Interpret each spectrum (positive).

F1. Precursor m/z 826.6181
405.3001 | 100 "C25H41O4+" / 355.2639 | 38 "C24H35O2+" / 309.2574 | 37 "C23H33+" / 373.2747 | 34 "C24H37O3+" / 337.2547 | 19 /
406.3053 | 6 / 145.1014 | 6 "C11H13+" / 369.2802 | 5 "C25H37O2+" / 356.2663 | 4 / 500.1066 | 4 /
427.2849 | 4 / 371.2976 | 4 / 131.0704 | 3 / 348.2509 | 3 / 215.1803 | 3 /
646.5949 | 3 / 383.0234 | 3 / 71.0272 | 3
Call: Ion formula probably C50H84NO8+. Confidence 0.52. Eluted at 267 s.

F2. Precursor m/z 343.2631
89.0598 | 100 / 131.0856 | 96 "C10H11+" / 91.0542 | 94 "C7H7+" / 105.0699 | 80 "C8H9+" / 81.0700 | 80 "C6H9+" /
133.1011 | 78 "C10H13+" / 145.1012 | 77 "C11H13+" / 95.0856 | 70 "C7H11+" / 101.0597 | 70 "C5H9O2+" / 119.0856 | 69 "C9H11+" /
93.0698 | 69 "C7H9+" / 67.0547 | 66 "C5H7+" / 171.1166 | 63 "C13H15+" / 117.0697 | 62 "C9H9+" / 69.0338 | 61 "C4H5O+" /
133.0860 | 61 / 143.0857 | 61 "C11H11+" / 147.1169 | 56 "C11H15+"
Call: Tentatively the lipid FA 22:6 methyl ester (C23H34O2, [M+H]+). Confidence 0.56. Eluted at 269 s.

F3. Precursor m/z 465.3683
430.3320 | 100 "C27H44NO3+ (loss of H2O + NH3)" / 398.3060 | 29 "C26H40NO2+ (loss of CH9NO2)" / 380.2952 | 18 "C26H38NO+ (loss of CH11NO3)" / 371.2963 | 17 "C25H39O2+ (loss of C2H10N2O2)" / 81.0701 | 13 "C6H9+" /
79.0545 | 11 "C6H7+" / 93.0698 | 11 "C7H9+" / 91.0542 | 7 "C7H7+" / 60.0448 | 7 "C2H6NO+" / 321.2562 | 6 "C24H33+" /
67.0548 | 6 "C5H7+" / 107.0854 | 5 "C8H11+" / 95.0855 | 5 "C7H11+" / 430.2781 | 5 / 119.0856 | 5 "C9H11+" /
431.3355 | 5 / 105.0703 | 5 "C8H9+" / 159.1179 | 4
Call: Ion formula probably C27H49N2O4+. Confidence 0.80. Eluted at 270 s.

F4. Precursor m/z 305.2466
305.2472 | 100 "C20H33O2+ (precursor)" / 69.0702 | 100 "C5H9+" / 97.1011 | 95 "C7H13+" / 83.0856 | 93 "C6H11+" / 121.1011 | 87 "C9H13+" /
57.0703 | 65 "C4H9+" / 89.0597 | 52 / 81.0700 | 47 "C6H9+" / 123.1168 | 45 "C9H15+" / 111.1168 | 43 "C8H15+" /
55.0547 | 41 "C4H7+" / 95.0855 | 40 "C7H11+" / 93.0697 | 36 "C7H9+" / 91.0542 | 36 "C7H7+" / 71.0858 | 35 "C5H11+" /
223.1349 | 35 / 109.1012 | 34 "C8H13+" / 180.1020 | 33
Call: C20H33O2+; most likely C20H32O2 as [M+H]+. No structure assigned. Confidence 0.82. Eluted at 281 s.

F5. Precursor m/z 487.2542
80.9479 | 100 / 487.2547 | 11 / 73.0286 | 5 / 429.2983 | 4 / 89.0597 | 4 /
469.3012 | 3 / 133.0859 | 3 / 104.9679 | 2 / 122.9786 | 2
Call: Ion formula probably C24H39O10+. Another ion of the same compound would help confirm this. Much of the strong signal is not assigned to this ion. Eluted at 282 s.

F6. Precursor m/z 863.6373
457.3289 | 100 "C27H46NaO4+" / 429.2988 | 17 / 458.3312 | 13 / 428.2859 | 3 / 406.6978 | 3 /
264.7293 | 3 / 190.0594 | 3 / 190.0767 | 2
Call: Ion formula probably C52H88NaO8+. Confidence 0.66. Eluted at 282 s.

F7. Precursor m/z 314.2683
86.0965 | 100 "C5H12N+" / 132.1019 | 62 "C6H14NO2+" / 119.0856 | 33 "C9H11+" / 95.0853 | 13 "C7H11+" / 131.0856 | 12 "C10H11+" /
159.1168 | 11 "C12H15+" / 81.0698 | 11 "C6H9+" / 109.1013 | 10 "C8H13+" / 93.0700 | 10 "C7H9+" / 145.1011 | 9 "C11H13+" /
57.0704 | 9 "C4H9+" / 133.1013 | 8 "C10H13+" / 173.1321 | 8 / 149.0595 | 8 / 91.0543 | 7 "C7H7+" /
69.0703 | 7 "C5H9+" / 107.0854 | 7 "C8H11+" / 75.0443 | 7 "C3H7O2+"
Call: Tentatively 2-(dodecanoylamino)-4-methylpentanoic acid, CCCCCCCCCCCC(=O)NC(CC(C)C)C(=O)O or a related isomer (C18H35NO3, [M+H]+). Class: Carboxylic acids and derivatives. Confidence 0.55. Eluted at 283 s.
Chance of each structure for C18H35NO3 [M+H]+: 2-(dodecanoylamino)-4-methylpentanoic acid, CCCCCCCCCCCC(=O)NC(CC(C)C)C(=O)O (0.55); none of these (0.45)

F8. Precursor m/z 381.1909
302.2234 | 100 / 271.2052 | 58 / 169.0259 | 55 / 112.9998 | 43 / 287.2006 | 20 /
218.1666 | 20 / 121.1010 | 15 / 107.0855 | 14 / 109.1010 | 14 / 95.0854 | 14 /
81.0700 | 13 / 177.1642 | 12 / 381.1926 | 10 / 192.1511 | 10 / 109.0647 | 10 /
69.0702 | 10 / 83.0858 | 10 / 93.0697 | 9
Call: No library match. No formula scored well. By mass alone: 121.1010 C9H13+, 109.1010 C8H13+, 109.0647 C7H9O+, 107.0855 C8H11+, 95.0854 C7H11+, 93.0697 C7H9+, 83.0858 C6H11+, 81.0700 C6H9+, 69.0702 C5H9+. Eluted at 283 s.

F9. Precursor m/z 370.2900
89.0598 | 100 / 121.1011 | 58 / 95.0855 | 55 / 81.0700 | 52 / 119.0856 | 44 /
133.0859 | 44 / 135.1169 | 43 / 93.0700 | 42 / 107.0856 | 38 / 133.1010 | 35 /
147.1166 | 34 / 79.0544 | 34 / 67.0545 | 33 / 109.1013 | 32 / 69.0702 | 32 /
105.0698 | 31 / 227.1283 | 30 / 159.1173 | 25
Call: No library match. No formula scored well. By mass alone: 159.1173 C12H15+, 147.1166 C11H15+, 135.1169 C10H15+, 133.1010 C10H13+, 133.0859 C6H13O3+, 121.1011 C9H13+, 119.0856 C9H11+, 109.1013 C8H13+, 107.0856 C8H11+, 105.0698 C8H9+, 95.0855 C7H11+, 93.0700 C7H9+, 89.0598 C4H9O2+, 81.0700 C6H9+, 79.0544 C6H7+, 69.0702 C5H9+, 67.0545 C5H7+. Possible markers: 133.0859 (polyethylene glycol unit), 89.0598 (polyethylene glycol unit). Eluted at 289 s.

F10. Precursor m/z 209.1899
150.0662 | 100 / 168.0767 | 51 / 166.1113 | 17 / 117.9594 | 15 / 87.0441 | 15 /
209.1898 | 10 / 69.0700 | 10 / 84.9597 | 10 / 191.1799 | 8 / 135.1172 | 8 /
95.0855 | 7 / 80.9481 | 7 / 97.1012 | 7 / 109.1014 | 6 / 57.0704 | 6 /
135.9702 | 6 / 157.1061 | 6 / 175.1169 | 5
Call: C14H25O+; most likely C14H24O as [M+H]+. No structure assigned. Much of the strong signal is not assigned to this ion. Eluted at 289 s.

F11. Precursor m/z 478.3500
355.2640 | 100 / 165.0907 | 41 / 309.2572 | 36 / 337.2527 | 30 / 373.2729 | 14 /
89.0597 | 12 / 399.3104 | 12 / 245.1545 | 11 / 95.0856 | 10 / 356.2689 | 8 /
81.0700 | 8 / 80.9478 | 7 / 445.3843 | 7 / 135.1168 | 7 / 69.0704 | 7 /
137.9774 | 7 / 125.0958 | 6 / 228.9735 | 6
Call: Composition C28H48NO5+; not identified further. Much of the strong signal is not assigned to this ion. Eluted at 294 s.

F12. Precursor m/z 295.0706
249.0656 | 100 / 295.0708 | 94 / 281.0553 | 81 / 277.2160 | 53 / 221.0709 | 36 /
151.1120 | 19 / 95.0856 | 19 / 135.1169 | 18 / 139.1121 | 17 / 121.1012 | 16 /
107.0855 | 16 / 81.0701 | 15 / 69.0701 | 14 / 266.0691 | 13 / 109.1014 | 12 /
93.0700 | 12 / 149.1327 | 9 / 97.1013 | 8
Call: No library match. No formula scored well. Neutral losses: CH2O2 to 249.0656, C2H2O3 to 221.0709. By mass alone: 93.0700 C7H9+, 81.0701 C6H9+, 69.0701 C5H9+. Eluted at 301 s.

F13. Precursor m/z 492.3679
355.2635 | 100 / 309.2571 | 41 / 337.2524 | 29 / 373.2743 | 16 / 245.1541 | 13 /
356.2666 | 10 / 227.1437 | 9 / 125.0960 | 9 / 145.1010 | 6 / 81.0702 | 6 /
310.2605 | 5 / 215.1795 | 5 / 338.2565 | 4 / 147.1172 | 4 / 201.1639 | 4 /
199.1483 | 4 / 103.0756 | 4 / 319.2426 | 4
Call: C29H50NO5+; most likely C29H46O5 as [M+NH4]+. No structure assigned. Much of the strong signal is not assigned to this ion. Eluted at 305 s.

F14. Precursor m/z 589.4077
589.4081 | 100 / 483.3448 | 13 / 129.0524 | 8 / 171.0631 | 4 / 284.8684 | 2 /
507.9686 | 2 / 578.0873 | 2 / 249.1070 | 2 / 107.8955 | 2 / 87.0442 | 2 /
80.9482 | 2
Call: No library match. Tentative formulas, best first: C33H58NaO7+ (56% of fragment height). By mass alone: 87.0442 C4H7O2+. Eluted at 310 s.

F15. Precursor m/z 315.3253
69.0702 | 100 "C5H9+" / 57.0703 | 90 "C4H9+" / 97.1012 | 90 "C7H13+" / 71.0858 | 86 "C5H11+" / 83.0857 | 86 "C6H11+" /
111.1169 | 54 "C8H15+" / 85.1013 | 54 "C6H13+" / 62.0605 | 41 / 80.9481 | 39 / 55.0547 | 31 "C4H7+" /
125.1324 | 15 "C9H17+" / 149.0599 | 12 / 95.0855 | 6 "C7H11+" / 82.9450 | 5 / 297.2768 | 5 /
81.0699 | 4 "C6H9+" / 259.1406 | 4 / 93.0551 | 3
Call: Ion formula probably C20H43O2+. Confidence 0.70. Eluted at 312 s.

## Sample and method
Source given for the study: environmental samples
Mass spectrometer: Q Exactive
Preparation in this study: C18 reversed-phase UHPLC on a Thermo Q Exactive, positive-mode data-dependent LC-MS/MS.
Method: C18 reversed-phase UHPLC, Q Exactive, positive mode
Title: EMP 500 Metabolomics
